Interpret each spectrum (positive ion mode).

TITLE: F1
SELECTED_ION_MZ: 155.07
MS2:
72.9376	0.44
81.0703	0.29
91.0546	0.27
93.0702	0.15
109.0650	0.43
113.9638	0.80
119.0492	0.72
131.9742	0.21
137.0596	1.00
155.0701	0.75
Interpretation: Low-mass fragments fit 81.0703 C6H9+. RT = 3.1 min

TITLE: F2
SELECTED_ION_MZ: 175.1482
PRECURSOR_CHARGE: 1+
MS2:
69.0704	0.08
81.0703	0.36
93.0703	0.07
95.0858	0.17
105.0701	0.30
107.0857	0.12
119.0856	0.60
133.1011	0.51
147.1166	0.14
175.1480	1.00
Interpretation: Low-mass fragments fit 81.0703 C6H9+, 69.0704 C5H9+. RT = 3.1 min

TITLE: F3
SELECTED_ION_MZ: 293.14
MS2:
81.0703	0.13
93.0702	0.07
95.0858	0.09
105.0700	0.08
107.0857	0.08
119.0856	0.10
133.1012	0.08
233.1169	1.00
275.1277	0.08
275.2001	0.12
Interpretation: Low-mass fragments fit 81.0703 C6H9+. RT = 3.0 min

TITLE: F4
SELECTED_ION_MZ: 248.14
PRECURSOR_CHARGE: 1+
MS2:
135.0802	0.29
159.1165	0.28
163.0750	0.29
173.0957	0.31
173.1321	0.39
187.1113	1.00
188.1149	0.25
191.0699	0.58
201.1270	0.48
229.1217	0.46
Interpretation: Not annotated. RT = 2.8 min

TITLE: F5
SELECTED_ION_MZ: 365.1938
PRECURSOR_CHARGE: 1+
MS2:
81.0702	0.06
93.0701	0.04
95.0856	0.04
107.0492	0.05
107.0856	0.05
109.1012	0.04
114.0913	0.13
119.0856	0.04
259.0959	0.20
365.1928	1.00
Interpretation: No annotation. RT = 3.1 min

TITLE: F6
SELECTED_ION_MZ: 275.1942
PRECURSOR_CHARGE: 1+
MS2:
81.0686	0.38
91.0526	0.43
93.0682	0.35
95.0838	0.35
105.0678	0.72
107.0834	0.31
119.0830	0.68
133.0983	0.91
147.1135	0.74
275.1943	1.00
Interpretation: Unassigned. RT = 2.9 min

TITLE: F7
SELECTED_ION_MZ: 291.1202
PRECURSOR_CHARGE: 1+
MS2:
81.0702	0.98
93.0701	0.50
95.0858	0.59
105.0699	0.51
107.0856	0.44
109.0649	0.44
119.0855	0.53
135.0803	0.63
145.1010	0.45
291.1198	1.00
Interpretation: No confident match or formula. RT = 2.8 min

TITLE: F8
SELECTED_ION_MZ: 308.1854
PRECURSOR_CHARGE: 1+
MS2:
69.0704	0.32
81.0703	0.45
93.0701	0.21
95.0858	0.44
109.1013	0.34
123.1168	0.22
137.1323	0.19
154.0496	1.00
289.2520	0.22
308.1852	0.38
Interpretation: Low-mass fragments fit 69.0704 C5H9+. RT = 3.0 min

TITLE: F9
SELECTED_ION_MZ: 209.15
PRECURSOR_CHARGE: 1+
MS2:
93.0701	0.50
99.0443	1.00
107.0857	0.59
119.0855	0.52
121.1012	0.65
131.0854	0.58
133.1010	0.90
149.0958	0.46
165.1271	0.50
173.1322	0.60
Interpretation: No annotation. RT = 2.8 min

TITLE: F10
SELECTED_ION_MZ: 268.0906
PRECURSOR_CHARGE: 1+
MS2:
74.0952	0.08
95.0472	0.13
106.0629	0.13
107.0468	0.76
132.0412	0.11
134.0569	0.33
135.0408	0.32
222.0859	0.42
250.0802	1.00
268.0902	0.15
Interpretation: Low-mass fragments fit 74.0952 C4H12N+. RT = 2.9 min

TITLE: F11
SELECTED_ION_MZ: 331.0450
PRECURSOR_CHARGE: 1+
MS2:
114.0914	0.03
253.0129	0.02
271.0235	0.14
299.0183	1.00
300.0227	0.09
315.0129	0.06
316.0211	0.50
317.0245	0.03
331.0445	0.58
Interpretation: No annotation. RT = 2.9 min

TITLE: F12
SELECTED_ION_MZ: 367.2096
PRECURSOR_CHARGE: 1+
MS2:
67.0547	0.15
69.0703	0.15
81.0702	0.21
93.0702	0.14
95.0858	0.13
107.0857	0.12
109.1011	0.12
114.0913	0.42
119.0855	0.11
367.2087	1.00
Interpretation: Low-mass fragments fit 69.0703 C5H9+, 67.0547 C5H7+. RT = 2.8 min

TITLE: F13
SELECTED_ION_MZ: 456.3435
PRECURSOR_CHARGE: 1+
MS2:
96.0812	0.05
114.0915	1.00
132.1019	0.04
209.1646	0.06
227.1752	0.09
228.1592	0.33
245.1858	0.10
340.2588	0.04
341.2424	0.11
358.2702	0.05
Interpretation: Unassigned. RT = 3.0 min

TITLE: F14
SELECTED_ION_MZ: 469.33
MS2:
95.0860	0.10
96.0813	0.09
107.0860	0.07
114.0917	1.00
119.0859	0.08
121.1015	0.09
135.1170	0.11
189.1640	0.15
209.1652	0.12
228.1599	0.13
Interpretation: Low-mass fragments fit 107.0860 C8H11+, 96.0813 C6H10N+, 95.0860 C7H11+. RT = 2.7 min

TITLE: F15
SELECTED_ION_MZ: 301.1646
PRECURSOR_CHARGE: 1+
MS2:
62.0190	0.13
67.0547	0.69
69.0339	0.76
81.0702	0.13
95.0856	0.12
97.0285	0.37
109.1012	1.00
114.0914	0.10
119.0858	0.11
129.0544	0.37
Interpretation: Low-mass fragments fit 67.0547 C5H7+. RT = 3.1 min

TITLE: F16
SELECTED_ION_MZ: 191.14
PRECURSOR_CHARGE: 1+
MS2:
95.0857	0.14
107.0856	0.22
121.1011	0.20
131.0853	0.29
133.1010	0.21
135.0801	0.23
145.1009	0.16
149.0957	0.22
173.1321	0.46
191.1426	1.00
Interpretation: Unknown. RT = 3.1 min

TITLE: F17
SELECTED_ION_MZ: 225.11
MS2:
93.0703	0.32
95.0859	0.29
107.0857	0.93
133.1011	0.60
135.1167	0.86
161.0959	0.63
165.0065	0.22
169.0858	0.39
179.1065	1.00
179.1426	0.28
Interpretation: Unassigned. RT = 3.1 min

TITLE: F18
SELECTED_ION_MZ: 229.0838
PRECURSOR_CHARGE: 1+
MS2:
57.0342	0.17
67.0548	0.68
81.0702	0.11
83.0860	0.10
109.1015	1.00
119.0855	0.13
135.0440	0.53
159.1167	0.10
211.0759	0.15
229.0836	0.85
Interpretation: Low-mass fragments fit 83.0860 C6H11+, 67.0548 C5H7+, 57.0342 C3H5O+. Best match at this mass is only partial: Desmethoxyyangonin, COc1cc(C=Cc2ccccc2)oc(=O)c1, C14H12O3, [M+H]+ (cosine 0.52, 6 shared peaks). RT = 3.1 min

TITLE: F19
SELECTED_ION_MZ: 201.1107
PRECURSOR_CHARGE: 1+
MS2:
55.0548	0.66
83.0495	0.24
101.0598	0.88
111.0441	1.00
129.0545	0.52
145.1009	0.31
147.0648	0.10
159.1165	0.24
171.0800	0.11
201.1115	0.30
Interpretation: The ion at 101.0598 would be the monomer if this is a proton-bound dimer. Low-mass fragments fit 55.0548 C4H7+. RT = 3.0 min

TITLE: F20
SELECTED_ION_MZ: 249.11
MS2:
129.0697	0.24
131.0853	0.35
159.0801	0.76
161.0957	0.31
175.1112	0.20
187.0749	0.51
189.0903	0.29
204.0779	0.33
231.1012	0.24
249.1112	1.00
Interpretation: No confident match or formula. RT = 2.7 min

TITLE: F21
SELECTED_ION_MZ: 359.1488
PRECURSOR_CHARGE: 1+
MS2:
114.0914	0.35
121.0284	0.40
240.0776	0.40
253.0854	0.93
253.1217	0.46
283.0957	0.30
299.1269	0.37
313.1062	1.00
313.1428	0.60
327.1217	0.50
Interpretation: No annotation. RT = 2.8 min

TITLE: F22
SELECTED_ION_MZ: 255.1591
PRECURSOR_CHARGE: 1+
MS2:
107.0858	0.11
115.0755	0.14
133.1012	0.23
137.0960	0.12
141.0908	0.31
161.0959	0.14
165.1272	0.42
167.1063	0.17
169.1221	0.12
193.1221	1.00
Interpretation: No annotation. RT = 3.1 min

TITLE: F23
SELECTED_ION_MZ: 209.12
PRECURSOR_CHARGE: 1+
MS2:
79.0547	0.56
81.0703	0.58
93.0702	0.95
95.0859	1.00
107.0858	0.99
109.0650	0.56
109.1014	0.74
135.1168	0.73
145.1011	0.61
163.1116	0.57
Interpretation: Low-mass fragments fit 79.0547 C6H7+. RT = 3.0 min

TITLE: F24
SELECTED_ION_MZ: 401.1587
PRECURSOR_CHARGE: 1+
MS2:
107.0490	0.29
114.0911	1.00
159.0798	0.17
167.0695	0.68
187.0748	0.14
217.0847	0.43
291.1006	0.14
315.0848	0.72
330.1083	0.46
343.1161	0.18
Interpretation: Unassigned. RT = 2.9 min

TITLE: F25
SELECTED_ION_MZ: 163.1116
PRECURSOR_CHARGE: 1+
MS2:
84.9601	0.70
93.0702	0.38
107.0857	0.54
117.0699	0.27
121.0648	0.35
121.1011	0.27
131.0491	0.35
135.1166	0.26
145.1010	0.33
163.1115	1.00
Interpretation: Not annotated. RT = 3.0 min

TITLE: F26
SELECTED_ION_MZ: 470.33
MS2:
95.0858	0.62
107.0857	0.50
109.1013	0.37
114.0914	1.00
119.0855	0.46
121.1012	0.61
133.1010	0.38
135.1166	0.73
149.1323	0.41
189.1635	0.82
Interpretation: Tentative composition C30H45O4+. The selected precursor is its M+1 isotope peak. RT = 2.8 min

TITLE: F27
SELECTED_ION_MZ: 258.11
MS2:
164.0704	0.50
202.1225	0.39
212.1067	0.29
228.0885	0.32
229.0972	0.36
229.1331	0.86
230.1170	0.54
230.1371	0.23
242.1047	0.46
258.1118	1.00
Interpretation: No confident match or formula. RT = 3.0 min

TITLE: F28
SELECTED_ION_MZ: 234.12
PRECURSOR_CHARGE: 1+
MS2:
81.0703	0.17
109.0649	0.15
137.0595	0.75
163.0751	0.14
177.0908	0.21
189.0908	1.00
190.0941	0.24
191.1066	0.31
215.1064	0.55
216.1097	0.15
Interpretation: The ion is C14H17O3+. The selected precursor is its M+1 isotope peak. RT = 3.0 min

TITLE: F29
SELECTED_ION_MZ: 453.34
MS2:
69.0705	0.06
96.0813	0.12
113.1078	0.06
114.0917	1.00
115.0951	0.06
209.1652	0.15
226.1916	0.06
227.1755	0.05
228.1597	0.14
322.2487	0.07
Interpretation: Low-mass fragments fit 113.1078 C6H13N2+, 96.0813 C6H10N+, 69.0705 C5H9+. RT = 2.7 min

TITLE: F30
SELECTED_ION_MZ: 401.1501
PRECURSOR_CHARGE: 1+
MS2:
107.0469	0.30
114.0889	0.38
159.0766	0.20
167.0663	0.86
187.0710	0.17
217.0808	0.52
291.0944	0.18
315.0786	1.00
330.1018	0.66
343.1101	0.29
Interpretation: No confident match or formula. RT = 2.9 min

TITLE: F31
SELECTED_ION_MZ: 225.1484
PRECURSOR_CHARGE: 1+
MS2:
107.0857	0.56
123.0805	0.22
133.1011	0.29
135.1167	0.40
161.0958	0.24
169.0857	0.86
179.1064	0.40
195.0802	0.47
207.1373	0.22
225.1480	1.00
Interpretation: Unknown. RT = 3.0 min

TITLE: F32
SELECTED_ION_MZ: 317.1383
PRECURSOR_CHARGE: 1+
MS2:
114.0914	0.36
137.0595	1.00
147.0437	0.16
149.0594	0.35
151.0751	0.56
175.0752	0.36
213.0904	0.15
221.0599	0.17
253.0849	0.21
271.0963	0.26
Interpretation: Unassigned. RT = 2.8 min

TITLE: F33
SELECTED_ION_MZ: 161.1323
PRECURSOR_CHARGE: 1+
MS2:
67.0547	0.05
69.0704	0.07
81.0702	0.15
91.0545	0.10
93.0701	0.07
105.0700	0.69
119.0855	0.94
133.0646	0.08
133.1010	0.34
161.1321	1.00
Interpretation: Low-mass fragments fit 69.0704 C5H9+, 67.0547 C5H7+. RT = 2.8 min

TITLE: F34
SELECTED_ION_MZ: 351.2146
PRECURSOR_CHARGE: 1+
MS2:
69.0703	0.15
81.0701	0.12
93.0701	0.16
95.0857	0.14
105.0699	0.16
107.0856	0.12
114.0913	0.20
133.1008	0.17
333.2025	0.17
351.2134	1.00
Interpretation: Low-mass fragments fit 69.0703 C5H9+. RT = 3.1 min

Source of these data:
Species: Euphorbiaceae
Mass spectrometer: Q-Exactive Plus
Preparation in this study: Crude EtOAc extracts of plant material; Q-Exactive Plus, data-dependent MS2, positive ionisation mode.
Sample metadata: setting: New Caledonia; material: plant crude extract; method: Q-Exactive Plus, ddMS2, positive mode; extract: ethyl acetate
Study: New Caledonian Euphorbiaceae part1
MassIVE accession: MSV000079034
